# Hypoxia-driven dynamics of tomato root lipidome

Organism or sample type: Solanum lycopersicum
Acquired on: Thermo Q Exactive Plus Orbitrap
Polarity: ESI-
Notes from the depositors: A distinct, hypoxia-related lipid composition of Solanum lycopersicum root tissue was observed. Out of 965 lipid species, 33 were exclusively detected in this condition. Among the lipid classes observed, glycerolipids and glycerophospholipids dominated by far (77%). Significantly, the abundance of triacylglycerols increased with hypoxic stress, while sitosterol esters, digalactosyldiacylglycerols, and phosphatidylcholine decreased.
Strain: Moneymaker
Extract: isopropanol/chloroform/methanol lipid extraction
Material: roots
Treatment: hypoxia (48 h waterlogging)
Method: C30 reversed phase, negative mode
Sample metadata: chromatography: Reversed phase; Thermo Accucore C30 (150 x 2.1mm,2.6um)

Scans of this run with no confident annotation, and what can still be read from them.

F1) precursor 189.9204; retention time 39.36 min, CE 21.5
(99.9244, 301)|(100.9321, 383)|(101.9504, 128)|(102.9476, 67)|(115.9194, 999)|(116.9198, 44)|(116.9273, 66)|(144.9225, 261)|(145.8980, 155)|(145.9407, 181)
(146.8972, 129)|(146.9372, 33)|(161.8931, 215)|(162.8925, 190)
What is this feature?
Reads as inorganic or metal-containing ion.

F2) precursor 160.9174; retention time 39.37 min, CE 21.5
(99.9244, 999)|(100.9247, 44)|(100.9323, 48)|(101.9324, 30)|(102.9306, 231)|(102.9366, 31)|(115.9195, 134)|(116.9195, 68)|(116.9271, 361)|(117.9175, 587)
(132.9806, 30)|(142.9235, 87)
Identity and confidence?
Reads as inorganic or metal-containing ion. The spectrum may be mixed.

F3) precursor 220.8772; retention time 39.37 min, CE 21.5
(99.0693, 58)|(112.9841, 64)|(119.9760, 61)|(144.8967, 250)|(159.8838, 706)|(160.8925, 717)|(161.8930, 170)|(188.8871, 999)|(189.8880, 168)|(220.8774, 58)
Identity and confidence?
Reads as inorganic or metal-containing ion.

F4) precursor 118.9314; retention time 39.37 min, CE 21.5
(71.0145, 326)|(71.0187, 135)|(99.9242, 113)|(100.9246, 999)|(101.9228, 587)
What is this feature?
Reads as inorganic or metal-containing ion. The spectrum may be mixed.

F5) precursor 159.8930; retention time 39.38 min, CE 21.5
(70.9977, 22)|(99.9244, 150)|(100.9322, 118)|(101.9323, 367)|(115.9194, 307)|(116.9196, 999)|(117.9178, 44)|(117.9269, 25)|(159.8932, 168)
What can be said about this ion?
Reads as inorganic or metal-containing ion. The spectrum may be mixed.

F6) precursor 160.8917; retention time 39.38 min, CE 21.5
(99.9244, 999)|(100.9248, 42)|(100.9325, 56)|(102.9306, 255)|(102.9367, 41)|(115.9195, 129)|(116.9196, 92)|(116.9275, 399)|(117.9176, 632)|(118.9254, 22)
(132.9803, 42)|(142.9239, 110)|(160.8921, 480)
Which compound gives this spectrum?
Reads as inorganic or metal-containing ion. The spectrum may be mixed.

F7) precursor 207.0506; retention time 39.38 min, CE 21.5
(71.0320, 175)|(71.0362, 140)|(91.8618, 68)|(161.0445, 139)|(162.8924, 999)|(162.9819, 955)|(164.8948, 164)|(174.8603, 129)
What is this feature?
Reads as inorganic or metal-containing ion. The spectrum may be mixed.

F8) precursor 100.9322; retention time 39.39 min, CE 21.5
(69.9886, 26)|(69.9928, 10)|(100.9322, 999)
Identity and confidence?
Reads as inorganic or metal-containing ion. This scan alone may not settle the call.

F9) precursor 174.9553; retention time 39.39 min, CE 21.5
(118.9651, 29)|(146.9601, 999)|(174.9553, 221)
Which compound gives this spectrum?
Reads as inorganic or metal-containing ion. This scan alone may not settle the call.

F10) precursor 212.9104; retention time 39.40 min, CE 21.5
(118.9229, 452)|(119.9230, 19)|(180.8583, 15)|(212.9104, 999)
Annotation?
Reads as inorganic or metal-containing ion.

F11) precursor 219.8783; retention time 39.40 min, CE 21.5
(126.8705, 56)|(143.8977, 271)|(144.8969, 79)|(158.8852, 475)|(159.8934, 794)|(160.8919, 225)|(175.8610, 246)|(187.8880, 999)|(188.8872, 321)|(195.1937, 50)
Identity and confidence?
Reads as inorganic or metal-containing ion.

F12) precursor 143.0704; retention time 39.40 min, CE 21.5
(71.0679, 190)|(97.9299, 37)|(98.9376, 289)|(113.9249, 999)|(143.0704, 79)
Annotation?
Reads as inorganic or metal-containing ion. This scan alone may not settle the call. The spectrum may be mixed.

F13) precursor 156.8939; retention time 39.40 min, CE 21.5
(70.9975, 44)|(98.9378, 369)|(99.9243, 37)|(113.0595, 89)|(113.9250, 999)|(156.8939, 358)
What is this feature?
Reads as inorganic or metal-containing ion. The spectrum may be mixed.

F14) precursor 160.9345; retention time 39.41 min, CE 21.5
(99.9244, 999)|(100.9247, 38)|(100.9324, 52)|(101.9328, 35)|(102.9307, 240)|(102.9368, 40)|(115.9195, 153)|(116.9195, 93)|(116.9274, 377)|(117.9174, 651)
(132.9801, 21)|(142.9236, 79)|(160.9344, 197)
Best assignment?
Reads as inorganic or metal-containing ion. The spectrum may be mixed.

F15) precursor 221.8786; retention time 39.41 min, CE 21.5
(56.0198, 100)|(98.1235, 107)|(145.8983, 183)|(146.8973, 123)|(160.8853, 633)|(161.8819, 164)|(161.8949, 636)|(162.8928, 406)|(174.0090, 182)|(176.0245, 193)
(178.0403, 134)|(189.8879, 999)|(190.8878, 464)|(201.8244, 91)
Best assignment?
Reads as inorganic or metal-containing ion.

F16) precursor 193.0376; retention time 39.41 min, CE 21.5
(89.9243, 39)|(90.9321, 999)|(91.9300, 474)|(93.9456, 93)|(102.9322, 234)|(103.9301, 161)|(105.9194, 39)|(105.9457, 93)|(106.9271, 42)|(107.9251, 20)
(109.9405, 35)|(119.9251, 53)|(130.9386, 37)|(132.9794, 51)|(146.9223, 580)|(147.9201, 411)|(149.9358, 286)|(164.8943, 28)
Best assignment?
Reads as inorganic or metal-containing ion. The spectrum may be mixed.

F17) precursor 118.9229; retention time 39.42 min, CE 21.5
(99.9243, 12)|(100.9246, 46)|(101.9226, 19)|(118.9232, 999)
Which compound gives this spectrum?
Reads as inorganic or metal-containing ion.

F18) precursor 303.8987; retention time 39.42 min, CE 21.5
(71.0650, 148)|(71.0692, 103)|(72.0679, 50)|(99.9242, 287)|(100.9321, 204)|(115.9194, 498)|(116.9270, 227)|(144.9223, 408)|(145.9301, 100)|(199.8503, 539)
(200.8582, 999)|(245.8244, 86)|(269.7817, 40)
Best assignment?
Reads as inorganic or metal-containing ion.

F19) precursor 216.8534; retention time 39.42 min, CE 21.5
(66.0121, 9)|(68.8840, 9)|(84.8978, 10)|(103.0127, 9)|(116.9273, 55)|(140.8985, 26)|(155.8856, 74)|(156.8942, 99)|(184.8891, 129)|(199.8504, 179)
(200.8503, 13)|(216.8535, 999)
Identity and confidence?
Reads as inorganic or metal-containing ion.

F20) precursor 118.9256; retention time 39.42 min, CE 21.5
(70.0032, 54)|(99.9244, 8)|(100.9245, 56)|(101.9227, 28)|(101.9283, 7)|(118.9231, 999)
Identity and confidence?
Reads as inorganic or metal-containing ion.

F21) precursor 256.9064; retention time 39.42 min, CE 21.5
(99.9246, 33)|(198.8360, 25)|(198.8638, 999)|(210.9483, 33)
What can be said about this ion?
Reads as inorganic or metal-containing ion. This scan alone may not settle the call.

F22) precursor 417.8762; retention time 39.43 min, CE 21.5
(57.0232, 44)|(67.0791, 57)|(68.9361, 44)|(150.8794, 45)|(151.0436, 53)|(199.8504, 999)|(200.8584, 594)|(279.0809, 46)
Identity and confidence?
Reads as inorganic or metal-containing ion.

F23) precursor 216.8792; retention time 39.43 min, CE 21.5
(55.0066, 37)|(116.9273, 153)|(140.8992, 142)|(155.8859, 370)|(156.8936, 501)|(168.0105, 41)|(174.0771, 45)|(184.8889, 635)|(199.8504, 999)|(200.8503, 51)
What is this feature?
Reads as inorganic or metal-containing ion. The spectrum may be mixed.

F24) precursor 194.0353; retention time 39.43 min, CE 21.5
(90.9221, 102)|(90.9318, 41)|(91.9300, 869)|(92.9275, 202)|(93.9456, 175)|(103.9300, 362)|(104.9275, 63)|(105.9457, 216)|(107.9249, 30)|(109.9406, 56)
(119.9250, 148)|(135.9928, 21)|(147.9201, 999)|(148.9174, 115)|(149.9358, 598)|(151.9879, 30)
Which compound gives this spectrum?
Reads as inorganic or metal-containing ion. The spectrum may be mixed.

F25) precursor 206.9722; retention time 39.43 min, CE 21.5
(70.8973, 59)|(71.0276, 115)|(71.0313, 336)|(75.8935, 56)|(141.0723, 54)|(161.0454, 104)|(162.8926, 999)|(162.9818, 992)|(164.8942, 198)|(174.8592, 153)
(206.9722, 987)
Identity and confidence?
Reads as inorganic or metal-containing ion. The spectrum may be mixed.
